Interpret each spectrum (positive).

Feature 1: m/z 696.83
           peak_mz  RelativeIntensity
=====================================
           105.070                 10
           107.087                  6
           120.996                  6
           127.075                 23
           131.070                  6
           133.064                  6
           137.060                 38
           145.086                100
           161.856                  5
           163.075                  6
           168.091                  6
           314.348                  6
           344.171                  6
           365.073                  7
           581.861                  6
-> Low-mass fragments fit 145.086 C7H13O3+, 131.070 C6H11O3+, 127.075 C7H11O2+, 105.070 C8H9+. RT = 3.5 min

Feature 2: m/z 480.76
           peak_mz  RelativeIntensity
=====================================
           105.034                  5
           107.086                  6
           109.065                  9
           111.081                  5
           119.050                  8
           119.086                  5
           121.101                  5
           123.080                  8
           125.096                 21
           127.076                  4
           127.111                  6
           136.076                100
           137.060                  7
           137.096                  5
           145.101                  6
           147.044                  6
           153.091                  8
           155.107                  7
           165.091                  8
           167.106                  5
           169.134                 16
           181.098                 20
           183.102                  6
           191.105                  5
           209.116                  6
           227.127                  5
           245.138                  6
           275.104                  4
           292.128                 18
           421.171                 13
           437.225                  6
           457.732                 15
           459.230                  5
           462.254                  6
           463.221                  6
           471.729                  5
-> Low-mass fragments fit 169.134 C9H17N2O+, 136.076 C8H10NO+, 125.096 C8H13O+, 123.080 C8H11O+, 109.065 C7H9O+. RT = 3.5 min

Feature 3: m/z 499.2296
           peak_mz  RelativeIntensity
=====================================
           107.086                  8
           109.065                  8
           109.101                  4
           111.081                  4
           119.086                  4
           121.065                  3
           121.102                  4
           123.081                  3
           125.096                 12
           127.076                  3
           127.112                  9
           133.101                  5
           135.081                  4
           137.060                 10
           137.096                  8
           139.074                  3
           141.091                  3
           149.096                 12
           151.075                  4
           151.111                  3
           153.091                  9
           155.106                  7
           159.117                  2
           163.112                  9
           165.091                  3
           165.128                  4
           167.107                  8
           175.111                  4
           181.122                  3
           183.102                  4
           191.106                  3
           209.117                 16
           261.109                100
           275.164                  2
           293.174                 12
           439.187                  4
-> Low-mass fragments fit 163.112 C11H15O+, 149.096 C10H13O+, 127.112 C8H15O+, 125.096 C8H13O+, 107.086 C8H11+. RT = 3.7 min

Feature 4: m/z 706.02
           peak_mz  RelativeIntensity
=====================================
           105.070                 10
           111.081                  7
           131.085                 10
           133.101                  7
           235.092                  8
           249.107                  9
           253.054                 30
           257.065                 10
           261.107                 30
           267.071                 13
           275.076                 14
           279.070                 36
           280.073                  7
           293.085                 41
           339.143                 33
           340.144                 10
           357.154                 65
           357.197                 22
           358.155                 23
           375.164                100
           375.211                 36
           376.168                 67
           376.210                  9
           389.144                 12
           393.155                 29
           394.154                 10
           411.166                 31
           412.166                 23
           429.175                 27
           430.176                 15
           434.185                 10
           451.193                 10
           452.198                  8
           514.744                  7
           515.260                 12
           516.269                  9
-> Low-mass fragments fit 133.101 C10H13+, 131.085 C10H11+, 105.070 C8H9+. RT = 3.8 min

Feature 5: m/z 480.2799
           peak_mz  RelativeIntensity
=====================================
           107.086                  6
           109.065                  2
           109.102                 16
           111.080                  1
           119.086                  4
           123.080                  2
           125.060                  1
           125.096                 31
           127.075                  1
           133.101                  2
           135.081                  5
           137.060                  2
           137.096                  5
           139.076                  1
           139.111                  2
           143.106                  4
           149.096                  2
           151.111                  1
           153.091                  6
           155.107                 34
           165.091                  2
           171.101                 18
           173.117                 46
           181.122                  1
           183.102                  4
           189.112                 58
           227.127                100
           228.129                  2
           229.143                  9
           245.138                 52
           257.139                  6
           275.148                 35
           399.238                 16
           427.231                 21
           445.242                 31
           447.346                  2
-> Low-mass fragments fit 173.117 C9H17O3+, 171.101 C9H15O3+, 155.107 C9H15O2+, 125.096 C8H13O+, 109.102 C8H13+. RT = 3.8 min

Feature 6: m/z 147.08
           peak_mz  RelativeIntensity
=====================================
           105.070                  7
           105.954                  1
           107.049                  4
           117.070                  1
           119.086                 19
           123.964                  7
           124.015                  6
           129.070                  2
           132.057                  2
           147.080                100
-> Low-mass fragments fit 129.070 C10H9+, 119.086 C9H11+, 107.049 C7H7O+, 105.070 C8H9+. RT = 4.0 min

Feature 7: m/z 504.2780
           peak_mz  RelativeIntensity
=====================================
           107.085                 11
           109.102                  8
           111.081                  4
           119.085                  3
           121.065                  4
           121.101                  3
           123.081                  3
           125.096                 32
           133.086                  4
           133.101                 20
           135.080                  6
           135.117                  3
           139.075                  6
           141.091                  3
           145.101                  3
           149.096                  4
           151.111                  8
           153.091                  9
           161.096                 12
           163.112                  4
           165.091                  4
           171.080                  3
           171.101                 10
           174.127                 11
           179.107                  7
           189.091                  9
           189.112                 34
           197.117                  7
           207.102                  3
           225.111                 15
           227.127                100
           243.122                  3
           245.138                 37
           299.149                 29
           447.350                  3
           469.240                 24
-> Low-mass fragments fit 174.127 C12H16N+, 171.101 C9H15O3+, 133.101 C10H13+, 125.096 C8H13O+, 107.085 C8H11+. RT = 4.1 min

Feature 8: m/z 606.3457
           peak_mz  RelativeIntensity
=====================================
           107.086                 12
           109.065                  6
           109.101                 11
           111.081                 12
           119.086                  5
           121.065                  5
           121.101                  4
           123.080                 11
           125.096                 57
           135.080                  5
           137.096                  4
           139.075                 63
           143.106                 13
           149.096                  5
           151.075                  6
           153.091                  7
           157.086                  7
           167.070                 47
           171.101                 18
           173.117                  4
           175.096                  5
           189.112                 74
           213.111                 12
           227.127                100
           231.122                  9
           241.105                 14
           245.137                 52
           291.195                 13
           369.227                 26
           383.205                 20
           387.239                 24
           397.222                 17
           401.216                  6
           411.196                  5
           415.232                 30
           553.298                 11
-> Low-mass fragments fit 171.101 C9H15O3+, 143.106 C8H15O2+, 125.096 C8H13O+, 111.081 C7H11O+, 107.086 C8H11+. RT = 4.3 min

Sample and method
Listed for the study as a whole: Homo sapiens, Felis catus
Mass spectrometer: qExactive
Study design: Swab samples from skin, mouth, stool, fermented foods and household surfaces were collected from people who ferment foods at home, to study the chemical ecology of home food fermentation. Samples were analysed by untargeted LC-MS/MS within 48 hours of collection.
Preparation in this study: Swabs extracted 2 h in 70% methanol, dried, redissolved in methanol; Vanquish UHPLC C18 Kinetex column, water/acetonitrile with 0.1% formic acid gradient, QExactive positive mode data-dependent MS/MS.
Extract: 70% methanol swab extract
Method: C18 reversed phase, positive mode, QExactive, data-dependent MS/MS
Dataset: Fermentation Festival Samples GNPS
Tags: Fermentation
